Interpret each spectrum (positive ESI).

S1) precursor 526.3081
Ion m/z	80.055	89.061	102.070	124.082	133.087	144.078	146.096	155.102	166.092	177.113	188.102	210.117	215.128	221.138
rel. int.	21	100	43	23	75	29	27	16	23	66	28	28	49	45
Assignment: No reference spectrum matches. No confident formula. Fragments with one fitting formula: 146.096 C10H12N+. Observed at 229 s.

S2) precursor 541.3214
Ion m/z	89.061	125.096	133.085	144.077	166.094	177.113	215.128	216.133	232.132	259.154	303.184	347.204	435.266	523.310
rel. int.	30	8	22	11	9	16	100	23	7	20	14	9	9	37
ann	-	C8H13O+	-	-	-	-	C11H19O4+	-	-	C13H23O5+	-	C17H31O7+	-	C25H47O11+ loss of H2O
Assignment: C25H49O12+; most likely C25H48O12 as [M+H]+. No structure assigned. This scan alone may not settle the call. Observed at 230 s.
Possible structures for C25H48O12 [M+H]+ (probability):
O=C(O)CCCCCCCC(=O)OCCOCCOCCOCCOCCOCCOCCOCCO (in silico) (0.15)
other (0.85)

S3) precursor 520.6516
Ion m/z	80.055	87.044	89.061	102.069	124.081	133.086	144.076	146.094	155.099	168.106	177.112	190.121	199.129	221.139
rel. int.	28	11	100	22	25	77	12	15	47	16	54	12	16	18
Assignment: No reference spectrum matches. No confident formula. Fragments with one fitting formula: 144.076 C5H10N3O2+, 87.044 C4H7O2+. Observed at 230 s.

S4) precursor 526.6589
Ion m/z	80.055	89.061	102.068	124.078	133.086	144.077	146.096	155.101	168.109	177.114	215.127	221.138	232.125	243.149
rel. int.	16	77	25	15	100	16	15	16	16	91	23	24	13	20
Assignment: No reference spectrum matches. No confident formula. Fragments with one fitting formula: 146.096 C10H12N+. Observed at 230 s.

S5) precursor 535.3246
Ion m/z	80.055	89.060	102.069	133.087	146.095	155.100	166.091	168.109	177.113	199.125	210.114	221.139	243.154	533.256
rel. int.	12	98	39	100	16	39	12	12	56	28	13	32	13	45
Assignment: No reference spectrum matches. No confident formula. Fragments with one fitting formula: 146.095 C10H12N+, 89.060 C4H9O2+. Often a marker: 89.060 (polyethylene glycol unit); isomers are possible. Observed at 231 s.

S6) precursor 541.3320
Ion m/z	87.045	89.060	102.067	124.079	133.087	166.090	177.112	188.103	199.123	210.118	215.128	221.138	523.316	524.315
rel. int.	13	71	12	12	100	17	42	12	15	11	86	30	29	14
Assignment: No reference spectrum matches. No confident formula. Fragments with one fitting formula: 89.060 C4H9O2+. Often a marker: 89.060 (polyethylene glycol unit); isomers are possible. Observed at 232 s.

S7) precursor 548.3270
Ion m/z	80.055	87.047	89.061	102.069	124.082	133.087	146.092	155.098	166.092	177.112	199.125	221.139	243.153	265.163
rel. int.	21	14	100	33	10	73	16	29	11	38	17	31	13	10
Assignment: Best ion formula, uncertain: C23H50NO13+. This spectrum alone may not be enough to confirm it. Observed at 232 s.

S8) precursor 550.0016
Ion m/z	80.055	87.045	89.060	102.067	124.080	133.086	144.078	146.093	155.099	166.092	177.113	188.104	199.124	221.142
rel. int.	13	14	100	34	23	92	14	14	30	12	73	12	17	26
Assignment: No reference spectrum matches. No confident formula. Fragments with one fitting formula: 89.060 C4H9O2+. Often a marker: 89.060 (polyethylene glycol unit); isomers are possible. Observed at 233 s.

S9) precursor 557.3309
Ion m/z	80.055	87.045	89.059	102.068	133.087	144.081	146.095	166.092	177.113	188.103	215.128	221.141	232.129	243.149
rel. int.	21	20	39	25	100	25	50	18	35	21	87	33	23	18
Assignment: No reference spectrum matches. No confident formula. Fragments with one fitting formula: 144.081 C10H10N+, 89.059 C4H9O2+, 87.045 C4H7O2+. Often a marker: 89.059 (polyethylene glycol unit); isomers are possible. Observed at 233 s.

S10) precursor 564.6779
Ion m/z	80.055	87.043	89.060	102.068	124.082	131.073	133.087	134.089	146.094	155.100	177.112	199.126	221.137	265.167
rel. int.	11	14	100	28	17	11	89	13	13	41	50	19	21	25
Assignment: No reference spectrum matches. No confident formula. Fragments with one fitting formula: 89.060 C4H9O2+, 87.043 C4H7O2+. Often a marker: 89.060 (polyethylene glycol unit); isomers are possible. Observed at 234 s.

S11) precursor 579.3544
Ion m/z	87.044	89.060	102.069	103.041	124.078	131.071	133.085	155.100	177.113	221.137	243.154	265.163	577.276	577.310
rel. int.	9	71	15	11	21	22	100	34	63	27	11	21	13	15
ann	C4H7O2+	-	-	-	-	C6H11O3+	-	-	-	-	-	C12H25O6+	-	-
Assignment: Best ion formula, uncertain: C32H51O9+. This scan alone may not settle the call. Observed at 235 s.

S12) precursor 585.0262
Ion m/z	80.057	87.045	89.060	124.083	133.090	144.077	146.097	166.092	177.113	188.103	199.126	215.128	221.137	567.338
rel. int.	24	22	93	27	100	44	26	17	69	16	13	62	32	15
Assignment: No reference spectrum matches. No confident formula. Fragments with one fitting formula: 146.097 C10H12N+, 89.060 C4H9O2+, 87.045 C4H7O2+. Often a marker: 89.060 (polyethylene glycol unit); isomers are possible. Observed at 235 s.

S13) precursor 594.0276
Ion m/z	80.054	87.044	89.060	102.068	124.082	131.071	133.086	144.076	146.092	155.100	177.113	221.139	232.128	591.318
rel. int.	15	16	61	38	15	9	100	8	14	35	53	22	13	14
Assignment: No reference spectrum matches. No confident formula. Fragments with one fitting formula: 144.076 C5H10N3O2+, 131.071 C6H11O3+, 89.060 C4H9O2+, 87.044 C4H7O2+. Often a marker: 89.060 (polyethylene glycol unit); isomers are possible. Observed at 236 s.

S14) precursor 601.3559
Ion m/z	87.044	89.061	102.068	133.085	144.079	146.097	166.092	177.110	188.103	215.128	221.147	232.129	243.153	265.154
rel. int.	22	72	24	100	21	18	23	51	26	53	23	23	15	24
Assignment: Best ion formula, uncertain: C38H49O6+. This scan alone may not settle the call. Observed at 236 s.

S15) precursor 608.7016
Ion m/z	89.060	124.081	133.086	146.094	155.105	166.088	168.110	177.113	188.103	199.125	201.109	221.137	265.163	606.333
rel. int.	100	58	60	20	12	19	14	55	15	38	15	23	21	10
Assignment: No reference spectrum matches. No confident formula. Fragments with one fitting formula: 89.060 C4H9O2+. Often a marker: 89.060 (polyethylene glycol unit); isomers are possible. Observed at 237 s.

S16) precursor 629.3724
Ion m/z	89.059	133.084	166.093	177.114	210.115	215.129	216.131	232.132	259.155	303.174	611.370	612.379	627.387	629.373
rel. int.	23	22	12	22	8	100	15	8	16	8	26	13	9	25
ann	C4H9O2+	-	-	-	-	C11H19O4+	-	-	C13H23O5+	C22H23O+	-	-	-	C29H57O14+ (precursor)
Assignment: C29H57O14+; most likely C29H56O14 as [M+H]+. No structure assigned. This scan alone may not settle the call. Observed at 237 s.
Possible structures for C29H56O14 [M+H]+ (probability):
C#CCOCCOCCOCCOCCOCCOCCOCCOCCOCCOCCOCCOCCOCCO (0.35)
other (0.65)

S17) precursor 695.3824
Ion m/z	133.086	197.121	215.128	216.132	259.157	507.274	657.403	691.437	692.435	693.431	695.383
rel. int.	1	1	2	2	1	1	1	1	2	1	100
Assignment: Best ion formula, uncertain: C31H60NaO15+. This ion alone may not settle the call. Observed at 238 s.

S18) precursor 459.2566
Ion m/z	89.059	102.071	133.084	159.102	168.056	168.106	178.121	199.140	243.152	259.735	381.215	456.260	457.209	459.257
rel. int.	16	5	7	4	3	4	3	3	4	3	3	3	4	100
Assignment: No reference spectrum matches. No confident formula. Fragments with one fitting formula: 159.102 C8H15O3+, 89.059 C4H9O2+. Often a marker: 89.059 (polyethylene glycol unit); isomers are possible. Observed at 238 s.

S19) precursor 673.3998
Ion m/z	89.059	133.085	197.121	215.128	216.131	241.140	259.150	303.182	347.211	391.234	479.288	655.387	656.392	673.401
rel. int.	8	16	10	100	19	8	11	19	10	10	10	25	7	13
ann	C4H9O2+	-	-	C11H19O4+	-	-	-	-	-	C19H35O8+	-	C31H59O14+ loss of H2O	-	C31H61O15+ (precursor)
Assignment: Best ion formula, uncertain: C31H61O15+. This scan alone may not settle the call. Observed at 239 s.

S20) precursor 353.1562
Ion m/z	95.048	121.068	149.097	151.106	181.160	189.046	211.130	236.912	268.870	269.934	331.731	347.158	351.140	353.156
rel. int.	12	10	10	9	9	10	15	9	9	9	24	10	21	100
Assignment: Best ion formula, uncertain: C16H26NaO7+. This scan alone may not settle the call. Observed at 239 s.

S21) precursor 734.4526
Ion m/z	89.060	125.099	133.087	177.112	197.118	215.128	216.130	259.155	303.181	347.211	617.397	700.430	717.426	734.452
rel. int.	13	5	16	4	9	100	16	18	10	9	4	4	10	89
ann	C4H9O2+	-	-	C8H17O4+	-	C11H19O4+	-	C13H23O5+	C15H27O6+	-	-	-	C33H65O16+ loss of NH3	C33H68NO16+ (precursor)
Assignment: C33H68NO16+; most likely C33H64O16 as [M+NH4]+. No structure assigned. Observed at 239 s.

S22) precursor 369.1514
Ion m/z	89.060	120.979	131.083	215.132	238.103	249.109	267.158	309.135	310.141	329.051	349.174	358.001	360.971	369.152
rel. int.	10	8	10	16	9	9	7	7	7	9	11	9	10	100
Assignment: Composition C16H26NaO8+; not identified further. This scan alone may not settle the call. Observed at 240 s.

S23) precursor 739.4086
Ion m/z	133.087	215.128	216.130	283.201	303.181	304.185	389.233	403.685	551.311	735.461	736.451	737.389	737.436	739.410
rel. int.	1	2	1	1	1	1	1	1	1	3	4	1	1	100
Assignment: Composition C33H64NaO16+; not identified further. This ion alone may not settle the call. Observed at 240 s.

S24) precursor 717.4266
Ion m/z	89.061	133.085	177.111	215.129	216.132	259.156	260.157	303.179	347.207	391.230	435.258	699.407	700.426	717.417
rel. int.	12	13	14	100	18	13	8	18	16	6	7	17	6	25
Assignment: Best ion formula, uncertain: C33H65O16+. This scan alone may not settle the call. Observed at 240 s.

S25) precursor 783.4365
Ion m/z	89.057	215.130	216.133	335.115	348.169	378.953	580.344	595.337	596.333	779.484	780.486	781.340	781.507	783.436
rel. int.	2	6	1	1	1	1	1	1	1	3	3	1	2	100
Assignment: Composition C35H68NaO17+; not identified further. This ion alone may not settle the call. Observed at 241 s.

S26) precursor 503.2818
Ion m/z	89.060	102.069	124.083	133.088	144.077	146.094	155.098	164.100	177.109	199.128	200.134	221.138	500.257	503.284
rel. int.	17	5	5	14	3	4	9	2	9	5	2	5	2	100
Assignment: Best ion formula, uncertain: C23H44NaO10+. This ion alone may not settle the call. Observed at 241 s.

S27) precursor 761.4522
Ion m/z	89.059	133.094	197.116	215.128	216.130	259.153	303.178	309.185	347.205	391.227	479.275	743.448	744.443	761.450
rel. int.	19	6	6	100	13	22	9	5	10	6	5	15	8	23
ann	C4H9O2+	-	C11H17O3+	C11H19O4+	-	C13H23O5+	-	C21H25O2+	C17H31O7+	C26H31O3+	-	-	-	C35H69O17+ (precursor)
Assignment: C35H69O17+; most likely C35H68O17 as [M+H]+. No structure assigned. This scan alone may not settle the call. Observed at 242 s.
Possible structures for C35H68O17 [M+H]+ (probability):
O=C(O)CCCCCCCC(=O)OCCOCCOCCOCCOCCOCCOCCOCCOCCOCCOCCOCCOCCO (in silico) (0.15)
other (0.85)

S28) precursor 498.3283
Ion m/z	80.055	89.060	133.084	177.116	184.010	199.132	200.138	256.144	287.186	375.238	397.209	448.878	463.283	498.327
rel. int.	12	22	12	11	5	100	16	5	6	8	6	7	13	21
ann	-	C4H9O2+	-	C11H15NO+•	-	C11H19O3+	-	-	-	-	-	-	-	C23H48NO10+ (precursor)
Assignment: Best ion formula, uncertain: C23H48NO10+. This scan alone may not settle the call. Observed at 242 s.

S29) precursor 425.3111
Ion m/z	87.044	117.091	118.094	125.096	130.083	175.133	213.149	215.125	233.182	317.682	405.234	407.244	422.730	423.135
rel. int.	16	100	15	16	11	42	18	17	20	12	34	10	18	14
ann	C4H7O2+	C6H13O2+	-	C8H13O+	-	C9H19O3+	C12H21O3+	-	-	-	-	-	-	-
Assignment: Tentatively PPG (7), CC(O)COC(C)COC(C)COC(C)COC(C)COC(C)COC(C)CO (C21H44O8, [M+H]+). Observed at 243 s.
Possible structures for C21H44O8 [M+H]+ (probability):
PPG (7), CC(O)COC(C)COC(C)COC(C)COC(C)COC(C)COC(C)CO (0.60)
CC(O)COCC(C)OCC(C)OCC(C)OCC(C)OCC(C)OCC(C)O (0.09)
other (0.31)

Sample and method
Organism or sample type: Homo sapiens
MS platform: maXis impact HD
Sample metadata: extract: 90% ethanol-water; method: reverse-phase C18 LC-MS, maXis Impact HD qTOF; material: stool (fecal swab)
Project: American Gut Phase 1 - Metabolomics
MassIVE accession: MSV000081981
